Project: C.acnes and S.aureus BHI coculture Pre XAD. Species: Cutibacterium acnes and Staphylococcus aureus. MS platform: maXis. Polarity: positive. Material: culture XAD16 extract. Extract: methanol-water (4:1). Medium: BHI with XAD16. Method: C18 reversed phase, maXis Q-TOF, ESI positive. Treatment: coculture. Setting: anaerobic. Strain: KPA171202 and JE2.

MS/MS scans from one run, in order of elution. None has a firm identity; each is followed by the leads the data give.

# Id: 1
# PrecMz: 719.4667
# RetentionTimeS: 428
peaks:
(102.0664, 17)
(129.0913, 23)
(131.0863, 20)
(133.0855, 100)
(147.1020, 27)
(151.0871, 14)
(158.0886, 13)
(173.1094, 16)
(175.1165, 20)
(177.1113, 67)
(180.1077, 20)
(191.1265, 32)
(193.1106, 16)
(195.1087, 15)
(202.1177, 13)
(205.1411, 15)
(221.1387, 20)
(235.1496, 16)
By mass alone: 151.0871 C8H11N2O+, 147.1020 C7H15O3+, 131.0863 C10H11+, 129.0913 C7H13O2+, 102.0664 C3H8N3O+. No formula scored well. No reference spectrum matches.

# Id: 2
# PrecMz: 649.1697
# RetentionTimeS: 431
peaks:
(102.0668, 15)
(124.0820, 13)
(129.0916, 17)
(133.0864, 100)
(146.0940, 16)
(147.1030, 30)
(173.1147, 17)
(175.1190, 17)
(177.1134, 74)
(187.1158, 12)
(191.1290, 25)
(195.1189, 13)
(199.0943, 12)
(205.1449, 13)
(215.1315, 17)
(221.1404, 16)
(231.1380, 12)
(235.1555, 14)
Ion formula probably C29H26N10NaO5S+. Estimated probability 0.68.
Peak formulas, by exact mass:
102.0668: C3H8N3O+
129.0916: C7H13O2+
146.0940: C8H13NNa+
175.1190: C6H15N4O2+

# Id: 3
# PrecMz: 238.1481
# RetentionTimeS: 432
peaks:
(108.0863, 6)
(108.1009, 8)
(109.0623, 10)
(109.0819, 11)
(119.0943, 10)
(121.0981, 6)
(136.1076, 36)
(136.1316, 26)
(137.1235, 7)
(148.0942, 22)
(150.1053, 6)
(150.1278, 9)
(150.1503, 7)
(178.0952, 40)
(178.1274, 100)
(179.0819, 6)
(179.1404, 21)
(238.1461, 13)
Mass differences fit C2H4O2 to 178.1274. No formula scored well. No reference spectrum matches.

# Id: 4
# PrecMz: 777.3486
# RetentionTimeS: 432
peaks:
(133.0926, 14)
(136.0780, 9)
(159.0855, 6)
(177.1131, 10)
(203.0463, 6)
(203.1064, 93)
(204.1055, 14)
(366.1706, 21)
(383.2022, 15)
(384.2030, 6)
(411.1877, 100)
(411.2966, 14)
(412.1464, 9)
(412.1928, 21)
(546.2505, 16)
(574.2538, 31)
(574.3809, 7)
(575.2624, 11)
Ion C35H50N7O13+, likely [M+H]+ of C35H49N7O13; structure open. What was isolated is the M+1 isotope of that ion. Estimated probability 0.83.

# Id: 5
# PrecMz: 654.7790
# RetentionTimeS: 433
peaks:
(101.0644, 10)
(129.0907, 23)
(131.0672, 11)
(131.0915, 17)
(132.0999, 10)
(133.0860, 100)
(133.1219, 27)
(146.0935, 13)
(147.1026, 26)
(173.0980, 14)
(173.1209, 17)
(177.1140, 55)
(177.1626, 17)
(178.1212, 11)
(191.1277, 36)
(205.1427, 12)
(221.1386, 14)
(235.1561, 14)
By mass alone: 147.1026 C7H15O3+, 133.1219 C7H17O2+. No formula scored well. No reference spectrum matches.

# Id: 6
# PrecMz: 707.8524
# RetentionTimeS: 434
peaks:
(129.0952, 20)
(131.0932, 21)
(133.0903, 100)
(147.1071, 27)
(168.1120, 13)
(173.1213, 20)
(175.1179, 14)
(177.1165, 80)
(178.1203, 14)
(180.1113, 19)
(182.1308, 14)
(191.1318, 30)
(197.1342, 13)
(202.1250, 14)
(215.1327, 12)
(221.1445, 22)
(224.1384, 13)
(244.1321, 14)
No formula scored well. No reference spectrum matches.

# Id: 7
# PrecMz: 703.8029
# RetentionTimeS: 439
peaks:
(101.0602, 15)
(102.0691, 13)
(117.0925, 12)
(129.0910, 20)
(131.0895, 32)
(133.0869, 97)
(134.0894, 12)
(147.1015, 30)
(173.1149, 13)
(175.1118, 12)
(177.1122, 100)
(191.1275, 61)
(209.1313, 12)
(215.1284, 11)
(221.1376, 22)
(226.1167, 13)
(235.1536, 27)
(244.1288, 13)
By mass alone: 133.0869 C6H13O3+, 101.0602 C5H9O2+. Possible markers: 133.0869 (polyethylene glycol unit). No formula scored well. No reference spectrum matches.

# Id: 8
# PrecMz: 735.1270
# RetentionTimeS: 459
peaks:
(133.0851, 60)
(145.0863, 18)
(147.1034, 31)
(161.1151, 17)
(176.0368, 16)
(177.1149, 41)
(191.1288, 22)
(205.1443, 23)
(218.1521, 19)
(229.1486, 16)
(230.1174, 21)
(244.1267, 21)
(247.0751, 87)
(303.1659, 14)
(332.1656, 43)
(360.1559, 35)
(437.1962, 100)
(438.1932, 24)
By mass alone: 145.0863 C7H13O3+. No formula scored well. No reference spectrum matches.
